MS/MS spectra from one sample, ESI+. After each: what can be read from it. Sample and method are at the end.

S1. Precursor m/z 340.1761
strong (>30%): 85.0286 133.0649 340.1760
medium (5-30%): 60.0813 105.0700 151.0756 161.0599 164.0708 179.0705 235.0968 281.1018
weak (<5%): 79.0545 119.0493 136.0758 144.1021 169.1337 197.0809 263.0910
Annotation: Tentatively the lipid CAR 10:4;O2 (C17H25NO6, [M+H]+). RT = 2.1 min.
Peak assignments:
  340.1760 precursor
  281.1018 C14H17O6+ (loss of C3H9N)
  235.0968 C13H15O4+
  197.0809 C10H13O4+
  179.0705 C10H11O3+
  164.0708 C9H10NO2+
  161.0599 C10H9O2+
  151.0756 C9H11O2+
  144.1021 C7H14NO2+
  133.0649 C9H9O+
  119.0493 C8H7O+
  105.0700 C8H9+
  85.0286 C4H5O2+
  60.0813 C3H10N+

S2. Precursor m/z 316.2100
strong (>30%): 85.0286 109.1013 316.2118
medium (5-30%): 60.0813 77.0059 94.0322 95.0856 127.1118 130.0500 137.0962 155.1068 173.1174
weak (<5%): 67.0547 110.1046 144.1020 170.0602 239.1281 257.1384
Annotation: Tentatively the lipid CAR 9:1;O (C16H29NO5, [M+H]+). RT = 2.1 min.
Peak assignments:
  316.2118 precursor
  239.1281 C13H19O4+ (loss of C3H11NO)
  173.1174 C9H17O3+
  155.1068 C9H15O2+
  144.1020 C7H14NO2+
  137.0962 C9H13O+
  130.0500 C5H8NO3+
  127.1118 C8H15O+
  109.1013 C8H13+
  95.0856 C7H11+
  85.0286 C4H5O2+
  67.0547 C5H7+
  60.0813 C3H10N+

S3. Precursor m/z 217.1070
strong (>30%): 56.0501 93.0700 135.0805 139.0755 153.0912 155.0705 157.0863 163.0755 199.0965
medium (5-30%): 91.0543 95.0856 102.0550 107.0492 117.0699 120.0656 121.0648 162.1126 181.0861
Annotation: Neutral losses: H2O to 199.0965, 3 H2O to 163.0755, C2H4O2 to 157.0863, CH2O2 + H2O to 153.0912. Low-mass fragments fit 157.0863 C8H13O3+, 95.0856 C7H11+, 93.0700 C7H9+, 56.0501 C3H6N+. Candidate ion formulas, none certain: C9H14N4NaO+ 0.13. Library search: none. RT = 2.1 min

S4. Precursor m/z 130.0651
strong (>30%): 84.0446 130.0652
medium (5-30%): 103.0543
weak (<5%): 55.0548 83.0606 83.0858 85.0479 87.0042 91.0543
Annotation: Composition C9H8N+; not identified further. This ion alone may not settle the call. RT = 2.1 min

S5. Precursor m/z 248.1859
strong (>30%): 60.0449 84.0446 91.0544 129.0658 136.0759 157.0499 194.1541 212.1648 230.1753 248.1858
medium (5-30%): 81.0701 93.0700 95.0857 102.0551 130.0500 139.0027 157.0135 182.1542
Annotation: Tentatively the lipid SPB 12:1;O4 (C12H25NO4, [M+H]+). RT = 2.2 min.
Peak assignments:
  248.1858 precursor
  230.1753 C12H24NO3+ (loss of H2O)
  212.1648 C12H22NO2+ (loss of 2 H2O)
  194.1541 C12H20NO+ (loss of 3 H2O)
  182.1542 C11H20NO+ (loss of CH6O3)
  136.0759 C8H10NO+
  130.0500 C5H8NO3+
  102.0551 C4H8NO2+
  95.0857 C7H11+
  93.0700 C7H9+
  91.0544 C7H7+
  84.0446 C4H6NO+
  81.0701 C6H9+
  60.0449 C2H6NO+

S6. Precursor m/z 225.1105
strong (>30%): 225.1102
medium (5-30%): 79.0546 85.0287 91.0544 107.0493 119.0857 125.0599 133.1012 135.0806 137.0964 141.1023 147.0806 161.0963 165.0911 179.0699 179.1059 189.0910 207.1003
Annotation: Ion formula probably C10H18NaO4+. This scan alone may not settle the call. RT = 2.2 min.
Peak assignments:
  225.1102 precursor
  207.1003 C10H16NaO3+ (loss of H2O)
  165.0911 C10H13O2+ (loss of H5NaO2)
  147.0806 C10H11O+ (loss of H7NaO3)
  137.0964 C9H13O+ (loss of CH5NaO3)
  135.0806 C9H11O+ (loss of CH7NaO3)
  133.1012 C10H13+ (loss of H5NaO4)
  125.0599 C7H9O2+
  119.0857 C9H11+
  107.0493 C7H7O+
  91.0544 C7H7+
  85.0287 C4H5O2+
  79.0546 C6H7+

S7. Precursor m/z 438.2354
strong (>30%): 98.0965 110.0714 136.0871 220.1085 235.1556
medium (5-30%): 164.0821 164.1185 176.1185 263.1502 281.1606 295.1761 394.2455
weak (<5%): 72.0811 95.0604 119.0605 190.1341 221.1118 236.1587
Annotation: Neutral losses: CO2 to 394.2455, C8H13NO5 to 235.1556. Low-mass fragments fit 164.1185 C9H14N3+, 136.0871 C7H10N3+, 110.0714 C5H8N3+, 98.0965 C6H12N+. Commonly read as 110.0714 (histidine immonium), though other structures fit. Candidate ion formulas, none certain: C20H32N5O6+ 0.17. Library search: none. RT = 2.2 min

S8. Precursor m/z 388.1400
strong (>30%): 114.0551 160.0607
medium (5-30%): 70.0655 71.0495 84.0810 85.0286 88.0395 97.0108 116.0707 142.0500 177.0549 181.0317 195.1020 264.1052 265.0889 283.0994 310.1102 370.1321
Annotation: Ion C17H26NO7S+, likely [M+H]+ of C17H25NO7S; structure open. Class: Carboxylic acids and derivatives. RT = 2.2 min.
Peak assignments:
  370.1321 C17H24NO6S+ (loss of H2O)
  310.1102 C15H20NO4S+ (loss of C2H6O3)
  283.0994 C14H19O4S+
  265.0889 C14H17O3S+
  264.1052 C14H18NO2S+
  195.1020 C11H15O3+
  181.0317 C9H9O2S+
  177.0549 C10H9O3+
  160.0607 C6H10NO4+
  142.0500 C6H8NO3+
  116.0707 C5H10NO2+
  114.0551 C5H8NO2+
  97.0108 C5H5S+
  88.0395 C3H6NO2+
  85.0286 C4H5O2+
  84.0810 C5H10N+
  71.0495 C4H7O+
  70.0655 C4H8N+

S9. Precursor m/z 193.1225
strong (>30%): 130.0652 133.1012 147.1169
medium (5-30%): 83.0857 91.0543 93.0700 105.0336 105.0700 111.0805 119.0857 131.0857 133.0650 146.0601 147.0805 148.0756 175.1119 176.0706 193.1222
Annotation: [M+H-H2O]+ of C12H18O3; probably Jasmonic acid, CCC=CCC1C(=O)CCC1CC(=O)O or a near isomer. RT = 2.2 min.
Chance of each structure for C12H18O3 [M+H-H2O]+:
  Jasmonic acid, CCC=CCC1C(=O)CCC1CC(=O)O 44%
  not listed 56%
Peak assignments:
  193.1222 precursor
  175.1119 C12H15O+ (loss of H2O)
  147.1169 C11H15+ (loss of CH2O2)
  147.0805 C10H11O+ (loss of C2H6O)
  133.1012 C10H13+ (loss of C2H4O2)
  133.0650 C9H9O+ (loss of C3H8O)
  131.0857 C10H11+ (loss of C2H6O2)
  119.0857 C9H11+ (loss of C3H6O2)
  111.0805 C7H11O+ (loss of C5H6O)
  105.0700 C8H9+ (loss of C4H8O2)
  105.0336 C7H5O+ (loss of C5H12O)
  93.0700 C7H9+
  91.0543 C7H7+
  83.0857 C6H11+

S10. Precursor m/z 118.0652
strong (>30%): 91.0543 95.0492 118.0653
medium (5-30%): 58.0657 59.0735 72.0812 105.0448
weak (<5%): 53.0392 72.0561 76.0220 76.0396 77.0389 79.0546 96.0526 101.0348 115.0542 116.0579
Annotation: Composition C8H8N+; not identified further. RT = 2.2 min

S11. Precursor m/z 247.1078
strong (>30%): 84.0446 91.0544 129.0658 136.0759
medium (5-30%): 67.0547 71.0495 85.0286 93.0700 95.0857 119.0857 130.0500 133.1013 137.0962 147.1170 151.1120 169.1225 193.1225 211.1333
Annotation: Ion C13H15N2O3+, likely [M+H]+ of C13H14N2O3; structure open. Class: Carboxylic acids and derivatives. RT = 2.2 min.
Chance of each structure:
  Antineoplaston A10, O=C1CCC(NC(=O)Cc2ccccc2)C(=O)N1 as [M+H]+ 26%
  Phenylacetylglutamine, NC(=O)CCC(NC(=O)Cc1ccccc1)C(=O)O as [M+H-H2O]+ 26%
  not listed 48%
Peak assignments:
  151.1120 C10H15O+ (loss of C3N2O2)
  147.1170 C11H15+ (loss of C2N2O3)
  137.0962 C9H13O+
  136.0759 C8H10NO+
  133.1013 C10H13+
  130.0500 C5H8NO3+
  129.0658 C5H9N2O2+
  119.0857 C9H11+
  95.0857 C7H11+
  93.0700 C7H9+
  91.0544 C7H7+
  85.0286 C4H5O2+
  84.0446 C4H6NO+
  71.0495 C4H7O+
  67.0547 C5H7+

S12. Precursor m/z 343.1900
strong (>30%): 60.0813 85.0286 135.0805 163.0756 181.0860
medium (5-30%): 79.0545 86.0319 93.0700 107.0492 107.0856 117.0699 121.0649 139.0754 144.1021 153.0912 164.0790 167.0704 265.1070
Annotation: Low-mass fragments fit 117.0699 C9H9+, 107.0856 C8H11+, 93.0700 C7H9+, 85.0286 C4H5O2+, 79.0545 C6H7+, 60.0813 C3H10N+. Commonly read as 85.0286 (the acylcarnitine marker), though other structures fit. No formula scored well. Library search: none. RT = 2.2 min

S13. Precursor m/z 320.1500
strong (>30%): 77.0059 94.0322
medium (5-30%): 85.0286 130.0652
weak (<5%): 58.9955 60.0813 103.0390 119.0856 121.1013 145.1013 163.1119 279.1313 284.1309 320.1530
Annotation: Ion formula probably C17H22NO5+. This ion alone may not settle the call. Much of the strong signal is not assigned to this ion. RT = 2.2 min

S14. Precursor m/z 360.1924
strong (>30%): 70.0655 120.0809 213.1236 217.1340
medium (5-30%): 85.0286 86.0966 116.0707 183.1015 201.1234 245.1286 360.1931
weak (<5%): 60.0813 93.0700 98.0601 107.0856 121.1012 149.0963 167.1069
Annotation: [M+H]+ of C19H25N3O4; probably Phe-Pro-Pro, NC(Cc1ccccc1)C(=O)N1CCCC1C(=O)N1CCCC1C(=O)O or a near isomer. Class: Polypeptides. RT = 2.2 min.
Chance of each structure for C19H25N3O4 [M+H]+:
  Phe-Pro-Pro, NC(Cc1ccccc1)C(=O)N1CCCC1C(=O)N1CCCC1C(=O)O 75%
  not listed 25%
Peak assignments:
  360.1931 precursor
  245.1286 C14H17N2O2+
  217.1340 C13H17N2O+
  213.1236 C10H17N2O3+
  201.1234 C9H17N2O3+
  183.1015 C10H15O3+
  149.0963 C10H13O+
  121.1012 C9H13+
  120.0809 C8H10N+
  116.0707 C5H10NO2+
  86.0966 C5H12N+
  85.0286 C4H5O2+
  70.0655 C4H8N+

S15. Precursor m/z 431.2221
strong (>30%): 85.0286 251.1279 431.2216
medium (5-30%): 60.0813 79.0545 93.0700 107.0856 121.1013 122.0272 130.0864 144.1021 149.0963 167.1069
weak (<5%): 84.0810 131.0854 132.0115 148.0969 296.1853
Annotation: Ion formula probably C20H35N2O6S+. RT = 2.2 min.
Peak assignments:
  431.2216 precursor
  296.1853 C16H26NO4+
  251.1279 C14H19O4+
  167.1069 C10H15O2+
  149.0963 C10H13O+
  144.1021 C7H14NO2+
  130.0864 C6H12NO2+
  122.0272 C3H8NO2S+
  121.1013 C9H13+
  107.0856 C8H11+
  93.0700 C7H9+
  85.0286 C4H5O2+
  84.0810 C5H10N+
  79.0545 C6H7+
  60.0813 C3H10N+

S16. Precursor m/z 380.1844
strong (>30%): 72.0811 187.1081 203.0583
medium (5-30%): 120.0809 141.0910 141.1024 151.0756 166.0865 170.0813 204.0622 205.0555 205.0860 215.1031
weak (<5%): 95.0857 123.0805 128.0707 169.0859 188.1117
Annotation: [M+H]+ of C18H25N3O6; a weak lead is Asp-Val-Phe, CC(C)C(NC(=O)C(N)CC(=O)O)C(=O)NC(Cc1ccccc1)C(=O)O or something close to it. RT = 2.2 min.
Chance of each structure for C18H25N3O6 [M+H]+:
  Asp-Val-Phe, CC(C)C(NC(=O)C(N)CC(=O)O)C(=O)NC(Cc1ccccc1)C(=O)O 29%
  not listed 71%
Peak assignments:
  215.1031 C9H15N2O4+
  205.0860 C12H13O3+
  203.0583 C11H9NO3+•
  187.1081 C8H15N2O3+
  170.0813 C8H12NO3+
  166.0865 C9H12NO2+
  151.0756 C9H11O2+
  141.1024 C7H13N2O+
  141.0910 C8H13O2+
  120.0809 C8H10N+
  72.0811 C4H10N+

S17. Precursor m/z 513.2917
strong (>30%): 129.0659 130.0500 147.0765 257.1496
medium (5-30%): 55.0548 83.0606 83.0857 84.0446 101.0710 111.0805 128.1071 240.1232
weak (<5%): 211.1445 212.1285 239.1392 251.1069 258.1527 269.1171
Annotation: Ion formula probably C24H41N4O8+. RT = 2.3 min.
Peak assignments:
  269.1171 C17H17O3+
  257.1496 C12H21N2O4+
  240.1232 C12H18NO4+
  147.0765 C5H11N2O3+
  130.0500 C5H8NO3+
  129.0659 C5H9N2O2+
  128.1071 C7H14NO+
  111.0805 C7H11O+
  101.0710 C4H9N2O+
  84.0446 C4H6NO+
  83.0857 C6H11+
  83.0606 C4H7N2+
  55.0548 C4H7+

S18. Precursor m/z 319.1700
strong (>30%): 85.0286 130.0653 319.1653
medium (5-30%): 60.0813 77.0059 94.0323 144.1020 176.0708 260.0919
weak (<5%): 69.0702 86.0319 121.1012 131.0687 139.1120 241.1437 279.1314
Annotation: Low-mass fragments fit 130.0653 C9H8N+, 85.0286 C4H5O2+, 60.0813 C3H10N+. Commonly read as 130.0653 (indole methylene), 85.0286 (the acylcarnitine marker), though other structures fit. No formula scored well. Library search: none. RT = 2.3 min

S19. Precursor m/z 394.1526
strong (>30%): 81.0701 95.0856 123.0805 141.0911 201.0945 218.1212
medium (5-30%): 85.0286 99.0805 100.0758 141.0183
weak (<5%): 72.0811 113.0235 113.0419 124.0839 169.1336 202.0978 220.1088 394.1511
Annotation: Neutral losses: C6H8O6 to 218.1212. Low-mass fragments fit 95.0856 C7H11+, 85.0286 C4H5O2+, 81.0701 C6H9+. No formula scored well. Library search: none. RT = 2.3 min

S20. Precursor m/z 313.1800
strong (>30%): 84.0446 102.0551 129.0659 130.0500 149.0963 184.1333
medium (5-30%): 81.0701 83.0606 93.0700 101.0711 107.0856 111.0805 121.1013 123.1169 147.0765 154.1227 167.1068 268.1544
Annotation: Low-mass fragments fit 123.1169 C9H15+, 121.1013 C9H13+, 107.0856 C8H11+, 102.0551 C4H8NO2+, 101.0711 C4H9N2O+, 93.0700 C7H9+, 84.0446 C4H6NO+, 83.0606 C4H7N2+, 81.0701 C6H9+. Commonly read as 84.0446 (glutamate or glutamine fragment), though other structures fit. No formula scored well. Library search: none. RT = 2.3 min

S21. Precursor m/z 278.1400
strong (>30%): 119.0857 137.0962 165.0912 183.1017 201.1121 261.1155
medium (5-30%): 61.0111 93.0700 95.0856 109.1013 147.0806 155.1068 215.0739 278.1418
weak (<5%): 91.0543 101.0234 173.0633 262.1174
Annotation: Composition C15H20NO4+; not identified further. This scan alone may not settle the call. RT = 2.3 min.
Peak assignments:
  278.1418 precursor
  201.1121 C10H17O4+ (loss of C5H3N)
  183.1017 C10H15O3+ (loss of C5H5NO)
  165.0912 C10H13O2+
  155.1068 C9H15O2+
  147.0806 C10H11O+
  137.0962 C9H13O+
  119.0857 C9H11+
  109.1013 C8H13+
  101.0234 C4H5O3+
  95.0856 C7H11+
  93.0700 C7H9+
  91.0543 C7H7+

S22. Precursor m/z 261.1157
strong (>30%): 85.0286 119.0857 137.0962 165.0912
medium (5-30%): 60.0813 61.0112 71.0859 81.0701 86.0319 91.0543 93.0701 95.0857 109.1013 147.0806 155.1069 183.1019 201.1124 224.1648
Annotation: Ion formula probably C12H21O4S+. This ion alone may not settle the call. RT = 2.3 min.
Peak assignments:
  201.1124 C10H17O4+ (loss of C2H4S)
  183.1019 C10H15O3+ (loss of C2H6OS)
  165.0912 C10H13O2+ (loss of C2H8O2S)
  155.1069 C9H15O2+
  147.0806 C10H11O+
  137.0962 C9H13O+
  119.0857 C9H11+
  109.1013 C8H13+
  95.0857 C7H11+
  93.0701 C7H9+
  91.0543 C7H7+
  85.0286 C4H5O2+
  81.0701 C6H9+
  71.0859 C5H11+
  61.0112 C2H5S+

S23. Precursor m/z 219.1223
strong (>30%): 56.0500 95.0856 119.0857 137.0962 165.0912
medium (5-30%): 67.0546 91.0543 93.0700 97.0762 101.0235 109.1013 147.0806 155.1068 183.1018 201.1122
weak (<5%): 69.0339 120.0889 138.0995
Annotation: [M+H]+ of C10H18O5; a weak lead is 4-hydroxydecanedioic acid, O=C(O)CCCCCC(O)CCC(=O)O or something close to it. Class: Hydroxy acids and derivatives. RT = 2.3 min.
Chance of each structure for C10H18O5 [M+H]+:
  Hydroxysebacic acid, O=C(O)CCCCCCC(O)CC(=O)O 30%
  4-hydroxydecanedioic acid, O=C(O)CCCCCC(O)CCC(=O)O 5%
  5-Hydroxysebacate, O=C(O)CCCCC(O)CCCC(=O)O 5%
  2-Hydroxydecanedioic acid, O=C(O)CCCCCCCC(O)C(=O)O 3%
  not listed 57%
Peak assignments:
  201.1122 C10H17O4+ (loss of H2O)
  183.1018 C10H15O3+ (loss of 2 H2O)
  165.0912 C10H13O2+ (loss of 3 H2O)
  155.1068 C9H15O2+ (loss of CH2O2 + H2O)
  147.0806 C10H11O+ (loss of H8O4)
  137.0962 C9H13O+ (loss of CH6O4)
  119.0857 C9H11+
  109.1013 C8H13+
  101.0235 C4H5O3+
  95.0856 C7H11+
  93.0700 C7H9+
  91.0543 C7H7+
  67.0546 C5H7+

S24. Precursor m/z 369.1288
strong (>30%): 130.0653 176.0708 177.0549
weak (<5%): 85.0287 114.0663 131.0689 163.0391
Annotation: Ion C16H21N2O8+, likely [M+NH4]+ of C16H17NO8; structure open. RT = 2.3 min.
Chance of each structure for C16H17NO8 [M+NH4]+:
  Indolylacetylglucuronide, O=C(Cc1c[nH]c2ccccc12)OC1OC(C(=O)O)C(O)C(O)C1O 13%
  O=C(O)Cc1cn(C2OC(C(=O)O)C(O)C(O)C2O)c2ccccc12 (in silico) 4%
  not listed 83%
Peak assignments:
  177.0549 C10H9O3+
  176.0708 C10H10NO2+
  130.0653 C9H8N+

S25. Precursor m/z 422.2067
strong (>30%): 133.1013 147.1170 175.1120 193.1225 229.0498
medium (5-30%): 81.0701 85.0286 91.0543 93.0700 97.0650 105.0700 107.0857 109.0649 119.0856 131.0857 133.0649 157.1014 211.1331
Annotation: Low-mass fragments fit 157.1014 C12H13+, 147.1170 C11H15+, 133.1013 C10H13+, 131.0857 C10H11+, 119.0856 C9H11+, 107.0857 C8H11+, 105.0700 C8H9+, 97.0650 C6H9O+, 93.0700 C7H9+, 91.0543 C7H7+, 85.0286 C4H5O2+, 81.0701 C6H9+. No formula scored well. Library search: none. RT = 2.3 min

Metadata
Sample origin: Homo sapiens
Instrument: Q Exactive
Preparation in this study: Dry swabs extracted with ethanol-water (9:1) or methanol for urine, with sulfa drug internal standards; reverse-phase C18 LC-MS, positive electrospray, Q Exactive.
Extract: methanol
Clinical group: healthy
Material: urine
Method: C18 positive ESI, Q Exactive
Study: Amerindians UrbanizationGradient
Accession: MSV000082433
